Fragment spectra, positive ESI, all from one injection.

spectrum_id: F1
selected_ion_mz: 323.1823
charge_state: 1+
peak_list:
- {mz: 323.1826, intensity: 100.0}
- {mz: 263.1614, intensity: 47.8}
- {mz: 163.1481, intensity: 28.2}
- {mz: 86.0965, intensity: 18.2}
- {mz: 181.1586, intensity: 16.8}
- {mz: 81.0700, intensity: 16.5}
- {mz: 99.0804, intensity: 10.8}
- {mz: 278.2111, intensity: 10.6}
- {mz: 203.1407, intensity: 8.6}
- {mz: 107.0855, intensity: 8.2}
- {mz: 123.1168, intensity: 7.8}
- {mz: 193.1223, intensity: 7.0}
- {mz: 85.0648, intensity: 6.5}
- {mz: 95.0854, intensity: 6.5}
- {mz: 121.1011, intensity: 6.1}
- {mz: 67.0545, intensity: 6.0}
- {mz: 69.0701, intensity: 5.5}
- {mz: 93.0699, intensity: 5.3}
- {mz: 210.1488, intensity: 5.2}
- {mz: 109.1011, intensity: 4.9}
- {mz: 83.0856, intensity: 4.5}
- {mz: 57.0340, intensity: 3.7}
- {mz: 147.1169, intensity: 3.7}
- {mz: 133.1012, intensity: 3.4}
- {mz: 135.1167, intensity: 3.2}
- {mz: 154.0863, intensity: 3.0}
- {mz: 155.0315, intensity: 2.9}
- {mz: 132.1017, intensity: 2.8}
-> Precursor loses C2H4O2 to 263.1614. Low-mass fragments fit 163.1481 C12H19+, 147.1169 C11H15+, 135.1167 C10H15+, 132.1017 C6H14NO2+, 123.1168 C9H15+, 121.1011 C9H13+, 109.1011 C8H13+, 107.0855 C8H11+, 99.0804 C6H11O+, 95.0854 C7H11+, 93.0699 C7H9+, 86.0965 C5H12N+, 85.0648 C5H9O+, 83.0856 C6H11+, 81.0700 C6H9+, 69.0701 C5H9+, 67.0545 C5H7+, 57.0340 C3H5O+. Often a marker: 86.0965 (leucine or isoleucine immonium); isomers are possible. tR 325 s.

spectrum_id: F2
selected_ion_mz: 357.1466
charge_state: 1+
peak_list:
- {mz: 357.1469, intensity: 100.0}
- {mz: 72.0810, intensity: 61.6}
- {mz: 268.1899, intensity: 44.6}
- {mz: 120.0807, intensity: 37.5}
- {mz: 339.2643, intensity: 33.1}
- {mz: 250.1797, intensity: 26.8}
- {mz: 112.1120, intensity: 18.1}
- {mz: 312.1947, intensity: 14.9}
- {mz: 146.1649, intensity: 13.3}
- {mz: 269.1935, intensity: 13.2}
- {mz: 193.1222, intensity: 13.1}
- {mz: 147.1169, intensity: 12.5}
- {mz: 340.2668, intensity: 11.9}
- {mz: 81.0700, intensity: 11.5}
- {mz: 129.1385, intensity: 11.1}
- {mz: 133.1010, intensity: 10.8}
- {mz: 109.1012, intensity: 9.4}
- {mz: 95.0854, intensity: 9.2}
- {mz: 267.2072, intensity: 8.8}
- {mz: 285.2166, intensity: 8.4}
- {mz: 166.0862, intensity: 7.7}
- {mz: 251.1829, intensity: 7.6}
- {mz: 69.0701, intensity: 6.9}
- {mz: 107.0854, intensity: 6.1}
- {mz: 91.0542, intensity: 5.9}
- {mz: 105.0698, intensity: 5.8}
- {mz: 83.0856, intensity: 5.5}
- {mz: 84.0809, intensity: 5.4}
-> Low-mass fragments fit 147.1169 C11H15+, 146.1649 C7H20N3+, 129.1385 C7H17N2+, 120.0807 C8H10N+, 112.1120 C7H14N+, 109.1012 C8H13+, 107.0854 C8H11+, 105.0698 C8H9+, 95.0854 C7H11+, 91.0542 C7H7+, 84.0809 C5H10N+, 83.0856 C6H11+, 81.0700 C6H9+, 72.0810 C4H10N+, 69.0701 C5H9+. Often a marker: 120.0807 (phenylalanine immonium); isomers are possible. tR 326 s.

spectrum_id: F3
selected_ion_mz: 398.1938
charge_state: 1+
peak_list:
- {mz: 398.1936, intensity: 100.0, annotation: "C21H29NNaO5+ precursor"}
- {mz: 188.0681, intensity: 57.8, annotation: "C9H11NNaO2+"}
- {mz: 251.1250, intensity: 21.1, annotation: "C12H20NaO4+ loss of C9H9NO"}
- {mz: 357.1470, intensity: 20.9}
- {mz: 119.0854, intensity: 13.4, annotation: "C9H11+"}
- {mz: 142.0627, intensity: 3.5, annotation: "C8H9NNa+"}
- {mz: 95.0854, intensity: 3.0, annotation: "C7H11+"}
- {mz: 81.0700, intensity: 2.5, annotation: "C6H9+"}
- {mz: 222.0436, intensity: 2.3}
- {mz: 137.0595, intensity: 2.1}
- {mz: 189.0715, intensity: 2.1}
- {mz: 358.1507, intensity: 1.9}
- {mz: 135.0806, intensity: 1.8}
- {mz: 380.1783, intensity: 1.7}
-> Ion formula probably C21H29NNaO5+. (p = 0.55). tR 326 s.

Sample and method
Organism: Homo sapiens
Instrument: Q Exactive
Study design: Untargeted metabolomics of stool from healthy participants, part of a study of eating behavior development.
Sample metadata: clinical group: healthy; extract: ethanol-water (9:1); material: stool; method: C18 RP-UHPLC, Q Exactive, positive mode
Dataset: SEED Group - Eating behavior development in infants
Keywords: Metabolomics
